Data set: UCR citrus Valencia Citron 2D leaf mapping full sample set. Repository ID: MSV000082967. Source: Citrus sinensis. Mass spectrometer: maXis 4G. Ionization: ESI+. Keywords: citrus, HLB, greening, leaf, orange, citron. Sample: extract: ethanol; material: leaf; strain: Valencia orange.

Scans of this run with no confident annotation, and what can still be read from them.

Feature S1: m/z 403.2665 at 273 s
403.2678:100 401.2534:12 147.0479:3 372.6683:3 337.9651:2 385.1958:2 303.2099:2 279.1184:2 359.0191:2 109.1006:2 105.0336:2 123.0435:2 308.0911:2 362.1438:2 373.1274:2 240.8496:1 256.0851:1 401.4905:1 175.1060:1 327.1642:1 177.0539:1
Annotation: Tentative composition C19H40NaO7+. This ion alone may not settle the call.

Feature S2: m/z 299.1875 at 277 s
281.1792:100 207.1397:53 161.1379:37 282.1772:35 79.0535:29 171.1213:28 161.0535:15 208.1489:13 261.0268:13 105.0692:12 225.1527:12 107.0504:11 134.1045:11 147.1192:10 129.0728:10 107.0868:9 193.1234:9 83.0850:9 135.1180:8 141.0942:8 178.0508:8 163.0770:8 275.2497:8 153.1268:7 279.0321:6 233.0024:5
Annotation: No formula scored well. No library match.

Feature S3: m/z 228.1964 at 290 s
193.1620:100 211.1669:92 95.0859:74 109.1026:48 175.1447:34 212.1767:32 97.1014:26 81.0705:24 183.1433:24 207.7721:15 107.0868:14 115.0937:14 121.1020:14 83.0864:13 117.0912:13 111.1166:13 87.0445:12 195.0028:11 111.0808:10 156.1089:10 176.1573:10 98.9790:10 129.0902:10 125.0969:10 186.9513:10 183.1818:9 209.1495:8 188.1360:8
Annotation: No formula scored well. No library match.

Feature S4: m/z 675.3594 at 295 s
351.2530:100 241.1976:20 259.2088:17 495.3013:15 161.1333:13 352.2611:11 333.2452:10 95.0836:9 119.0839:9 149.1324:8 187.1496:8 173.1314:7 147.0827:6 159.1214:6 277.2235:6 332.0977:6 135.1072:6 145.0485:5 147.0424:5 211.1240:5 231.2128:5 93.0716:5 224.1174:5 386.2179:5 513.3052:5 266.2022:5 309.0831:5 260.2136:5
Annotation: Tentative composition C33H55O14+.
Fragment ions: m/z 513.3052 C27H45O9+; m/z 352.2611 C21H36O4+•; m/z 351.2530 C21H35O4+; m/z 333.2452 C21H33O3+; m/z 309.0831 C11H17O10+; m/z 241.1976 C18H25+; m/z 231.2128 C17H27+; m/z 187.1496 C14H19+; m/z 161.1333 C12H17+; m/z 149.1324 C11H17+

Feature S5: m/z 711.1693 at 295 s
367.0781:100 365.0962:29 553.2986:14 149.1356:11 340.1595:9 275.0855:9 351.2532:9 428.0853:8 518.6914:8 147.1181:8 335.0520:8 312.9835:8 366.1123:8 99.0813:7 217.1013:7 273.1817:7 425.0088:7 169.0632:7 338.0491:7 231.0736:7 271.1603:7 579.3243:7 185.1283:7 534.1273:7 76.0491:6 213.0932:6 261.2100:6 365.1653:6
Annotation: Tentative composition C36H32NaO14+.
Fragment ions: m/z 231.0736 C6H15O9+; m/z 217.1013 C17H13+; m/z 213.0932 C14H13O2+; m/z 169.0632 C10H10NaO+; m/z 147.1181 C11H15+; m/z 99.0813 C6H11O+

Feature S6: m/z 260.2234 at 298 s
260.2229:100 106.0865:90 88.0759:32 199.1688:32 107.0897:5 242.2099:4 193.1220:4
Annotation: Likely N,N-bis(2-hydroxyethyl)decanamide, CCCCCCCCCC(=O)N(CCO)CCO (C14H29NO3, [M+H]+). Likely class: Fatty Acyls.
Fragment ions: m/z 260.2229 precursor; m/z 199.1688 C12H23O2+ (loss of C2H7NO); m/z 106.0865 C4H12NO2+; m/z 88.0759 C4H10NO+
Ranked candidates for C14H29NO3 [M+H]+: N,N-bis(2-hydroxyethyl)decanamide, CCCCCCCCCC(=O)N(CCO)CCO, p=0.76; other, p=0.24

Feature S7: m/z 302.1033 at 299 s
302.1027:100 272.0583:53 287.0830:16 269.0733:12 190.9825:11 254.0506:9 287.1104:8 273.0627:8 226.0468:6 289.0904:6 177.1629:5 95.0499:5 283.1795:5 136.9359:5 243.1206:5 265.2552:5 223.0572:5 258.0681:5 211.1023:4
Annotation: C16H16NO5+; most likely C16H15NO5 as [M+H]+. No structure assigned.

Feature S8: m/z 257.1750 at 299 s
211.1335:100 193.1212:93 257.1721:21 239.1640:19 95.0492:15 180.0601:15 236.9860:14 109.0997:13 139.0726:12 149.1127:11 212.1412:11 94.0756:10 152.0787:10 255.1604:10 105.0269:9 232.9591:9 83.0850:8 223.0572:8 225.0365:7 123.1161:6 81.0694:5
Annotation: Tentative composition C14H25O4+.

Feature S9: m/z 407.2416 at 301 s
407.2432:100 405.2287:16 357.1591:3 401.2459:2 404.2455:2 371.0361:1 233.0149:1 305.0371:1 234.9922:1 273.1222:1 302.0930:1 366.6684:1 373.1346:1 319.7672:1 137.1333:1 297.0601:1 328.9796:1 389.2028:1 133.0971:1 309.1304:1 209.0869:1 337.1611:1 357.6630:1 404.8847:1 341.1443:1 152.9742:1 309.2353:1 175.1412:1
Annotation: No formula scored well. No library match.

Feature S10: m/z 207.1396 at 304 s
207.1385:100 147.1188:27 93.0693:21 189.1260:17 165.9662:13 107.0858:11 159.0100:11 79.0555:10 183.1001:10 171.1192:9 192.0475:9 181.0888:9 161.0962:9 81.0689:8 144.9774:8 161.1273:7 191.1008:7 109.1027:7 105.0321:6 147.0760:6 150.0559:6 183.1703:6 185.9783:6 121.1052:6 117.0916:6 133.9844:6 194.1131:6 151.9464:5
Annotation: C13H19O2+; most likely C13H18O2 as [M+H]+. No structure assigned.

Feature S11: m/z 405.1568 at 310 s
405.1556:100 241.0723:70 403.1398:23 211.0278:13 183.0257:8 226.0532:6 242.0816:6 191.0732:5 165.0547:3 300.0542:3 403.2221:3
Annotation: Tentative composition C21H25O8+.
Fragment ions: m/z 405.1556 precursor; m/z 241.0723 C11H13O6+; m/z 165.0547 C9H9O3+
Ranked candidates for C21H24O8 [M+H]+: COc1ccc(C=CC(=O)c2c(O)c(OC)c(OC)c(OC)c2OC)c(OC)c1, p=0.14; Citromitin, COc1ccc(C2CC(=O)c3c(OC)c(OC)c(OC)c(OC)c3O2)cc1OC, p=0.05; COc1ccc(OC)c(C=CC(=O)c2c(O)c(OC)c(OC)c(OC)c2OC)c1, p=0.04; COc1ccc(C=CC(=O)c2c(O)c(OC)c(OC)c(OC)c2OC)cc1OC, p=0.03; other, p=0.74

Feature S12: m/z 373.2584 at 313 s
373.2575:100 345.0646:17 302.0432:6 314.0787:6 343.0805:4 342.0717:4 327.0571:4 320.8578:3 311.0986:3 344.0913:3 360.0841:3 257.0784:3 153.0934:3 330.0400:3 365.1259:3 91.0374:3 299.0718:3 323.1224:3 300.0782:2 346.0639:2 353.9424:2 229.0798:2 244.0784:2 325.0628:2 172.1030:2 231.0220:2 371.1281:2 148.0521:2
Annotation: Tentative composition C18H38NaO6+. This ion alone may not settle the call.

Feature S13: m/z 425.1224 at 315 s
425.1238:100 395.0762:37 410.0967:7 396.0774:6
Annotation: C21H22NaO8+; most likely C21H22O8 as [M+Na]+. No structure assigned. Likely class: Flavonoids. This scan alone may not settle the call.
Fragment ions: m/z 425.1238 precursor; m/z 410.0967 C20H19NaO8+•; m/z 395.0762 C19H16NaO8+ (loss of C2H6)
Ranked candidates for C21H22O8 [M+Na]+: Nobiletin, COc1ccc(-c2cc(=O)c3c(OC)c(OC)c(OC)c(OC)c3o2)cc1OC, p=0.12; COc1ccc(OC)c(-c2cc(=O)c3c(OC)c(OC)c(OC)c(OC)c3o2)c1, p=0.05; Hexamethylquercetagetin, COc1ccc(-c2oc3cc(OC)c(OC)c(OC)c3c(=O)c2OC)cc1OC, p=0.03; other, p=0.80

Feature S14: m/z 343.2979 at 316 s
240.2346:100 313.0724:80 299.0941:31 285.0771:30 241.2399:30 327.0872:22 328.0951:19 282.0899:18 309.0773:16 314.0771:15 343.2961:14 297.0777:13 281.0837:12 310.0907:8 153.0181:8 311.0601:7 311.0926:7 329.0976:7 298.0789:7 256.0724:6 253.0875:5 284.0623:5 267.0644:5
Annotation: The ion is C19H39N2O3+.

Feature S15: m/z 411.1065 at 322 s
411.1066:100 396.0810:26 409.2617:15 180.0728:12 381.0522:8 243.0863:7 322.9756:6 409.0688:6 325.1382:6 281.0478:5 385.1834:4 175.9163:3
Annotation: C20H20NaO8+; most likely C20H20O8 as [M+Na]+. No structure assigned.

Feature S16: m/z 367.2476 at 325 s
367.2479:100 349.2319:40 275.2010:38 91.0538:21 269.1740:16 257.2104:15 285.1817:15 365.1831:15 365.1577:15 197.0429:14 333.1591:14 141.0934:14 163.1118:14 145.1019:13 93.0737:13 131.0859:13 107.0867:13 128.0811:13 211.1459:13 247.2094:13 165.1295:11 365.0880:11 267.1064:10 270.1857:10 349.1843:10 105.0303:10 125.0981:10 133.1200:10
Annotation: Tentative composition C21H35O5+.

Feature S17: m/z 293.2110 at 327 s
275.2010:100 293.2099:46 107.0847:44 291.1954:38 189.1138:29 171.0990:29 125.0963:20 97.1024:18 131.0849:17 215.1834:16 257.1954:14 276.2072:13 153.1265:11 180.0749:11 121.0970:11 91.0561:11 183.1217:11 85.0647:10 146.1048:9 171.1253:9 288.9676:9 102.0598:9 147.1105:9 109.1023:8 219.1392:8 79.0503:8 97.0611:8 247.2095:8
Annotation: The ion is C18H29O3+.

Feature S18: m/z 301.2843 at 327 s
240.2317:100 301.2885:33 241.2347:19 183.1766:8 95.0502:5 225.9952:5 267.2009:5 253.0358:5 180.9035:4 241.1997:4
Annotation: C17H37N2O2+; most likely C17H36N2O2 as [M+H]+. No structure assigned. This scan alone may not settle the call.
Fragment ions: m/z 301.2885 precursor; m/z 240.2317 C15H30NO+ (loss of C2H7NO); m/z 95.0502 C6H7O+
Ranked candidates for C17H36N2O2 [M+H]+: lauramidopropyl dimethylamine oxide, CCCCCCCCCCCC(=O)NCCC[N+](C)(C)[O-], p=0.45; other, p=0.55

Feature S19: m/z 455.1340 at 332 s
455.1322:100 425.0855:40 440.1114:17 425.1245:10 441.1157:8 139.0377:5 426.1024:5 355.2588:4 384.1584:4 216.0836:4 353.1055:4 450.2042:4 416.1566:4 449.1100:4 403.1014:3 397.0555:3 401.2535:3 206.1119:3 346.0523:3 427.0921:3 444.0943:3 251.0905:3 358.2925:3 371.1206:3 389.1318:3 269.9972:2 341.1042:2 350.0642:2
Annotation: C22H24NaO9+; most likely C22H24O9 as [M+Na]+. No structure assigned. This scan alone may not settle the call.
Fragment ions: m/z 455.1322 precursor; m/z 440.1114 C21H21NaO9+•; m/z 425.1245 C21H22NaO8+ (loss of CH2O); m/z 425.0855 C20H18NaO9+ (loss of C2H6); m/z 397.0555 C18H14NaO9+ (loss of C4H10); m/z 353.1055 C20H17O6+; m/z 341.1042 C19H17O6+; m/z 251.0905 C11H16NaO5+; m/z 139.0377 C5H8NaO3+
